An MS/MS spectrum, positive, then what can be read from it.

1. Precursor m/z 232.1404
70.0660(27) C4H8N+,72.0817(53) C4H10N+,80.9487(38),115.0872(18) C5H11N2O+
129.1028(100) C6H13N2O+,157.0977(13) C7H13N2O2+ loss of CH5N3O,174.0143(38),191.0772(23)
215.1158(13),232.1412(59) C8H18N5O3+ precursor
Ion C8H18N5O3+, likely [M+H]+ of C8H17N5O3; structure open. Elutes at 40 s.

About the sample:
Sample origin: Bifidobacterium longum
Mass spectrometer: Q Exactive
Sample: strain: ATCC 15697; time: 6 h; extract: methanol-water 1:1; method: C18 reverse phase, positive ESI, Q Exactive; treatment: no chemical mixture (control)
Title: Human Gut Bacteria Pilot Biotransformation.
Keywords: biotransformation, hamburger
